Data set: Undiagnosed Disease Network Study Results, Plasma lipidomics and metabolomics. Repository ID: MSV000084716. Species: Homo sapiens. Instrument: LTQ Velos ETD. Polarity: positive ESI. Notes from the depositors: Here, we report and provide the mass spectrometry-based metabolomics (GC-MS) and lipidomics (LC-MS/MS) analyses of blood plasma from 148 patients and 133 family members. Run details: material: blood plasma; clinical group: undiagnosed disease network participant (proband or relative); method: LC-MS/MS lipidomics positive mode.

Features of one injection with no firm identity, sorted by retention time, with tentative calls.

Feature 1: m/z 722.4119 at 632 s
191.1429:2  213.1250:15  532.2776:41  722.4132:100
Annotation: [M+Na]+ of C42H57N3O6; best candidate, uncertain: Antioxidant TH-1790, Cc1cc(C(C)(C)C)c(O)c(C)c1Cn1c(=O)n(Cc2c(C)cc(C(C)(C)C)c(O)c2C)c(=O)n(Cc2c(C)cc(C(C)(C)C)c(O)c2C)c1=O. Likely class: Benzene and substituted derivatives. Estimated probability 0.57.
Fragment ions: 191.1429 C13H19O+ | 213.1250 C13H18NaO+ | 722.4132 precursor
Possible structures for C42H57N3O6 [M+Na]+ (probability): Antioxidant TH-1790, Cc1cc(C(C)(C)C)c(O)c(C)c1Cn1c(=O)n(Cc2c(C)cc(C(C)(C)C)c(O)c2C)c(=O)n(Cc2c(C)cc(C(C)(C)C)c(O)c2C)c1=O, p=0.57 | CCc1cc(Cn2c(=O)n(Cc3cc(CC)c(O)c(C(C)(C)C)c3)c(=O)n(Cc3cc(CC)c(O)c(C(C)(C)C)c3)c2=O)cc(C(C)(C)C)c1O, p=0.04 | CC(C)c1cc(Cn2c(=O)n(Cc3cc(C(C)C)c(O)c(C(C)C)c3)c(=O)n(Cc3cc(C(C)C)c(O)c(C(C)C)c3)c2=O)cc(C(C)C)c1O, p=0.04 | none of these, p=0.35

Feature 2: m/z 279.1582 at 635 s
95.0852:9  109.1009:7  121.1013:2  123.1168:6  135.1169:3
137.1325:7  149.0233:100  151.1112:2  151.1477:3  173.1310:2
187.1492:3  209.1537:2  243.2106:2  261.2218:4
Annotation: Likely formula C16H22O4 ([M+H]+, ion C16H23O4+). Estimated probability 0.95.
Fragment ions: 95.0852 C7H11+ | 109.1009 C8H13+ | 123.1168 C9H15+ | 137.1325 C10H17+ | 149.0233 C8H5O3+
Possible structures for C16H22O4 [M+H]+ (probability): Dibutyl phthalate, CCCCOC(=O)c1ccccc1C(=O)OCCCC, p=0.30 | Diisobutyl phthalate, CC(C)COC(=O)c1ccccc1C(=O)OCC(C)C, p=0.07 | MEHP, CCCCC(CC)COC(=O)c1ccccc1C(=O)O, p=0.05 | none of these, p=0.58

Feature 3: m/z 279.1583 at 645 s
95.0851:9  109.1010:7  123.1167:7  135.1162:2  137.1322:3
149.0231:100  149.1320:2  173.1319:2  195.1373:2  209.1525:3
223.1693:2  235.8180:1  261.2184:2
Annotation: [M+H]+ of C16H22O4; a weak lead is Dibutyl phthalate, CCCCOC(=O)c1ccccc1C(=O)OCCCC or something close to it. Estimated probability 0.51.
Fragment ions: 95.0851 C7H11+ | 109.1010 C8H13+ | 123.1167 C9H15+ | 149.0231 C8H5O3+
Possible structures for C16H22O4 [M+H]+ (probability): Dibutyl phthalate, CCCCOC(=O)c1ccccc1C(=O)OCCCC, p=0.51 | Diisobutyl phthalate, CC(C)COC(=O)c1ccccc1C(=O)OCC(C)C, p=0.07 | MEHP, CCCCC(CC)COC(=O)c1ccccc1C(=O)O, p=0.05 | none of these, p=0.37

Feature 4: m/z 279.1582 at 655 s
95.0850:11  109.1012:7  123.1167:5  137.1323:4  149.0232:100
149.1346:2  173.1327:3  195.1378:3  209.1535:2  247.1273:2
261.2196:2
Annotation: [M+H]+ of C16H22O4; a weak lead is Dibutyl phthalate, CCCCOC(=O)c1ccccc1C(=O)OCCCC or something close to it. Estimated probability 0.51.
Fragment ions: 95.0850 C7H11+ | 109.1012 C8H13+ | 123.1167 C9H15+ | 149.0232 C8H5O3+
Possible structures for C16H22O4 [M+H]+ (probability): Dibutyl phthalate, CCCCOC(=O)c1ccccc1C(=O)OCCCC, p=0.51 | Diisobutyl phthalate, CC(C)COC(=O)c1ccccc1C(=O)OCC(C)C, p=0.07 | MEHP, CCCCC(CC)COC(=O)c1ccccc1C(=O)O, p=0.05 | none of these, p=0.37

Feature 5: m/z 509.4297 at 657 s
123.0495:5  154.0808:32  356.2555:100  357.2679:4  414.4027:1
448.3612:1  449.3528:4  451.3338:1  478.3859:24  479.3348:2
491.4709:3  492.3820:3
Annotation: Best ion formula, uncertain: C30H57N2O4+. A better scan would help confirm this.

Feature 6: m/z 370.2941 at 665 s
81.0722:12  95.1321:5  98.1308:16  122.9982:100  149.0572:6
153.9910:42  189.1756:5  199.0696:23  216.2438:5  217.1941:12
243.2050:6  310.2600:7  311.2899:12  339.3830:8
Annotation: Best ion formula, uncertain: C21H40NO4+. A better scan would help confirm this. Some main peaks are unassigned, so the spectrum may be mixed.

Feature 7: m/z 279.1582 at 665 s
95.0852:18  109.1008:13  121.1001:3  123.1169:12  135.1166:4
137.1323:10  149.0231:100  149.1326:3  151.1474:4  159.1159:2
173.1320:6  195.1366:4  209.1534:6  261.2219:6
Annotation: Likely formula C16H22O4 ([M+H]+, ion C16H23O4+). Likely class: Benzene and substituted derivatives. Estimated probability 0.94.
Fragment ions: 95.0852 C7H11+ | 109.1008 C8H13+ | 123.1169 C9H15+ | 137.1323 C10H17+ | 149.0231 C8H5O3+ | 173.1320 C13H17+ | 209.1534 C13H21O2+ (loss of C3H2O2)
Possible structures for C16H22O4 [M+H]+ (probability): Dibutyl phthalate, CCCCOC(=O)c1ccccc1C(=O)OCCCC, p=0.30 | Diisobutyl phthalate, CC(C)COC(=O)c1ccccc1C(=O)OCC(C)C, p=0.07 | MEHP, CCCCC(CC)COC(=O)c1ccccc1C(=O)O, p=0.05 | none of these, p=0.58

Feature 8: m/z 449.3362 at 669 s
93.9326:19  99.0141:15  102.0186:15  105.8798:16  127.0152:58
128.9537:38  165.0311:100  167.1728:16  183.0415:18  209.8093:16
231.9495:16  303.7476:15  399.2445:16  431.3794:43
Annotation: Best ion formula, uncertain: C26H45N2O4+. A better scan would help confirm this. Some main peaks are unassigned, so the spectrum may be mixed.

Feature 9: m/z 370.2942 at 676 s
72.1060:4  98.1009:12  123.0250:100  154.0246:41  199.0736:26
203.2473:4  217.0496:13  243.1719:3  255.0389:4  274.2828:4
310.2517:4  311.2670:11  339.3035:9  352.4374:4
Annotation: Best ion formula, uncertain: C21H40NO4+. A better scan would help confirm this.

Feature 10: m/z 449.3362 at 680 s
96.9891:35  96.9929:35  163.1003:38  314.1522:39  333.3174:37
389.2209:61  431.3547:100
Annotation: Best ion formula, uncertain: C26H45N2O4+. A better scan would help confirm this.

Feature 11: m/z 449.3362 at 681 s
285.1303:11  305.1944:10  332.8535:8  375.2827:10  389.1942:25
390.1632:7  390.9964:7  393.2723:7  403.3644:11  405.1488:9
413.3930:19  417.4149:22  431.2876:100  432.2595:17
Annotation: Best ion formula, uncertain: C26H45N2O4+. A better scan would help confirm this. Some main peaks are unassigned, so the spectrum may be mixed.

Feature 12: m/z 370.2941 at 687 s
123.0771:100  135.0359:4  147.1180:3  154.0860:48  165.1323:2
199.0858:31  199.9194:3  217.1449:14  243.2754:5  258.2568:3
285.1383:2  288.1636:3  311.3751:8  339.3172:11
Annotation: Best ion formula, uncertain: C21H40NO4+.

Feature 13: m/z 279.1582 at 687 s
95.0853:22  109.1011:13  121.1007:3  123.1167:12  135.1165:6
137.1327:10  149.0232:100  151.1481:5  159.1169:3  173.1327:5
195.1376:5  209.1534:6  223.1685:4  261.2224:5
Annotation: Likely formula C16H22O4 ([M+H]+, ion C16H23O4+). Likely class: Benzene and substituted derivatives. Estimated probability 0.93.
Fragment ions: 95.0853 C7H11+ | 109.1011 C8H13+ | 123.1167 C9H15+ | 135.1165 C10H15+ | 137.1327 C10H17+ | 149.0232 C8H5O3+ | 151.1481 C11H19+ | 173.1327 C13H17+ | 195.1376 C12H19O2+ (loss of C4H4O2) | 209.1534 C13H21O2+ (loss of C3H2O2)
Possible structures for C16H22O4 [M+H]+ (probability): Dibutyl phthalate, CCCCOC(=O)c1ccccc1C(=O)OCCCC, p=0.30 | Diisobutyl phthalate, CC(C)COC(=O)c1ccccc1C(=O)OCC(C)C, p=0.07 | MEHP, CCCCC(CC)COC(=O)c1ccccc1C(=O)O, p=0.05 | none of these, p=0.58

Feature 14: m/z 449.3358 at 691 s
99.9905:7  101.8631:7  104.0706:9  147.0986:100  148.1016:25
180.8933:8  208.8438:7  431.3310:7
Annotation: Best ion formula, uncertain: C26H45N2O4+. A better scan would help confirm this. Some main peaks are unassigned, so the spectrum may be mixed.

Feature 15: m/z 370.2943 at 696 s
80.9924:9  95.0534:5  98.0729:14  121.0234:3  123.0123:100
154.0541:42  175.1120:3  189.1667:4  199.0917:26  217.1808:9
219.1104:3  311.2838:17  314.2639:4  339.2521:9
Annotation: Best ion formula, uncertain: C21H40NO4+. A better scan would help confirm this. Some main peaks are unassigned, so the spectrum may be mixed.

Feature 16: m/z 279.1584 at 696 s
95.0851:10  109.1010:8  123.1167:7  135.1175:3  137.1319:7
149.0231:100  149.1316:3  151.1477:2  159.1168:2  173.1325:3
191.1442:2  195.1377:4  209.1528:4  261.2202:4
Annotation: Likely formula C16H22O4 ([M+H]+, ion C16H23O4+). Likely class: Benzene and substituted derivatives. Estimated probability 0.96.
Fragment ions: 95.0851 C7H11+ | 109.1010 C8H13+ | 123.1167 C9H15+ | 137.1319 C10H17+ | 149.0231 C8H5O3+ | 209.1528 C13H21O2+ (loss of C3H2O2)
Possible structures for C16H22O4 [M+H]+ (probability): Dibutyl phthalate, CCCCOC(=O)c1ccccc1C(=O)OCCCC, p=0.30 | Diisobutyl phthalate, CC(C)COC(=O)c1ccccc1C(=O)OCC(C)C, p=0.07 | MEHP, CCCCC(CC)COC(=O)c1ccccc1C(=O)O, p=0.05 | none of these, p=0.58

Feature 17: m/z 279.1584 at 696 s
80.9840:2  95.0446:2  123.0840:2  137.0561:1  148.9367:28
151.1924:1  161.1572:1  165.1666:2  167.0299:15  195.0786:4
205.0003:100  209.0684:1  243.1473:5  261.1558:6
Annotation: Composition C16H23O4+; not identified further. A better scan would help confirm this. Some main peaks are unassigned, so the spectrum may be mixed.

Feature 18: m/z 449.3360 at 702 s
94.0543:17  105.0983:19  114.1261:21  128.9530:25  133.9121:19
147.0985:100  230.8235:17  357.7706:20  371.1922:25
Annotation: Best ion formula, uncertain: C26H45N2O4+. A better scan would help confirm this. Some main peaks are unassigned, so the spectrum may be mixed.

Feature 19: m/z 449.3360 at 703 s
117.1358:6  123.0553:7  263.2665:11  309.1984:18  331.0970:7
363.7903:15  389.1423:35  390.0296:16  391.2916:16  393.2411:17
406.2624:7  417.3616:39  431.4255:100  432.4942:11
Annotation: Best ion formula, uncertain: C26H45N2O4+. A better scan would help confirm this. Some main peaks are unassigned, so the spectrum may be mixed.

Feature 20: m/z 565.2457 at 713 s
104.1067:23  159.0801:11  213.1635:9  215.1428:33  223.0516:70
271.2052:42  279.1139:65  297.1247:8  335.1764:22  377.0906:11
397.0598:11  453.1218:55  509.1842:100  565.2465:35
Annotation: Best ion formula, uncertain: C29H43O7P2+. Estimated probability 0.58.
Fragment ions: 159.0801 C11H11O+ | 213.1635 C16H21+ | 215.1428 C15H19O+ | 223.0516 C11H12O3P+ | 271.2052 C19H27O+ | 279.1139 C15H20O3P+ | 297.1247 C15H22O4P+ | 335.1764 C19H28O3P+ | 377.0906 C15H23O7P2+ | 397.0598 C17H19O7P2+ | 453.1218 C21H27O7P2+ | 509.1842 C25H35O7P2+ (loss of C4H8) | 565.2465 precursor

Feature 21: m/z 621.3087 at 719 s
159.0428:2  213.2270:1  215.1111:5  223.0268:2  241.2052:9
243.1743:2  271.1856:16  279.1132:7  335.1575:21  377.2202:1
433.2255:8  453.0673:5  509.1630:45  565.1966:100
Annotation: Composition C33H51O7P2+; not identified further. A better scan would help confirm this. Some main peaks are unassigned, so the spectrum may be mixed.

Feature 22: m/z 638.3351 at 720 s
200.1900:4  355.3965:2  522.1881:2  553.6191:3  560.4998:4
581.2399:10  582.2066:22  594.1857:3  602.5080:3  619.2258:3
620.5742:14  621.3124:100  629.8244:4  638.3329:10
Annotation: Best ion formula, uncertain: C33H54NO7P2+. This ion alone may not settle the call. Estimated probability 0.88.
Fragment ions: 621.3124 C33H51O7P2+ (loss of NH3) | 638.3329 precursor

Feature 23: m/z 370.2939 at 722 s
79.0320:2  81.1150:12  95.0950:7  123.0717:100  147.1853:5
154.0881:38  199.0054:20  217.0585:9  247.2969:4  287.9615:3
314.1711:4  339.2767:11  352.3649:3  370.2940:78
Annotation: Best ion formula, uncertain: C21H40NO4+. A better scan would help confirm this. Some main peaks are unassigned, so the spectrum may be mixed.

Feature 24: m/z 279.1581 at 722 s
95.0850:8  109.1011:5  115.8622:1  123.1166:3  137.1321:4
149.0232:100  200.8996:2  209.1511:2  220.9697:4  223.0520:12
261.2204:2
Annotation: [M+H]+ of C16H22O4; a weak lead is Dibutyl phthalate, CCCCOC(=O)c1ccccc1C(=O)OCCCC or something close to it. Estimated probability 0.51.
Fragment ions: 95.0850 C7H11+ | 109.1011 C8H13+ | 149.0232 C8H5O3+
Possible structures for C16H22O4 [M+H]+ (probability): Dibutyl phthalate, CCCCOC(=O)c1ccccc1C(=O)OCCCC, p=0.51 | Diisobutyl phthalate, CC(C)COC(=O)c1ccccc1C(=O)OCC(C)C, p=0.07 | MEHP, CCCCC(CC)COC(=O)c1ccccc1C(=O)O, p=0.05 | none of these, p=0.37

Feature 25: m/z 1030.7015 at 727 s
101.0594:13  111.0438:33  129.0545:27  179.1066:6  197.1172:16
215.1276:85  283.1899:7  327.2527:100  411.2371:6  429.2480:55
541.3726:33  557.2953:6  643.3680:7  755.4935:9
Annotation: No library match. Formula: undetermined. Small ions: 129.0545 C6H9O3+, 111.0438 C6H7O2+.

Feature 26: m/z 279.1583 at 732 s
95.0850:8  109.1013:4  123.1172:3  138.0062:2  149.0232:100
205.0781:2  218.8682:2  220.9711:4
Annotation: [M+H]+ of C16H22O4; a weak lead is Dibutyl phthalate, CCCCOC(=O)c1ccccc1C(=O)OCCCC or something close to it. Estimated probability 0.52.
Fragment ions: 95.0850 C7H11+ | 109.1013 C8H13+ | 149.0232 C8H5O3+
Possible structures for C16H22O4 [M+H]+ (probability): Dibutyl phthalate, CCCCOC(=O)c1ccccc1C(=O)OCCCC, p=0.52 | Diisobutyl phthalate, CC(C)COC(=O)c1ccccc1C(=O)OCC(C)C, p=0.07 | MEHP, CCCCC(CC)COC(=O)c1ccccc1C(=O)O, p=0.05 | none of these, p=0.36

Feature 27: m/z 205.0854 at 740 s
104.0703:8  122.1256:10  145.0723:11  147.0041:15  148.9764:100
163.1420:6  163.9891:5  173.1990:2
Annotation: Composition C12H13O3+; not identified further. A better scan would help confirm this. Some main peaks are unassigned, so the spectrum may be mixed.

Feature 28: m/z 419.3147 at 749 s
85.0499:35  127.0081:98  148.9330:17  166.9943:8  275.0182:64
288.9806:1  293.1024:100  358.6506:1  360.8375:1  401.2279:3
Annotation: Composition C26H43O4+; not identified further. A better scan would help confirm this. Some main peaks are unassigned, so the spectrum may be mixed.

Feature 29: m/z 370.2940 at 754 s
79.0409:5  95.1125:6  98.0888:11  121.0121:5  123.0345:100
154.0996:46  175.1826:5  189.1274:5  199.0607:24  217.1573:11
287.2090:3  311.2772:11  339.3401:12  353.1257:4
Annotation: Best ion formula, uncertain: C21H40NO4+. A better scan would help confirm this. Some main peaks are unassigned, so the spectrum may be mixed.
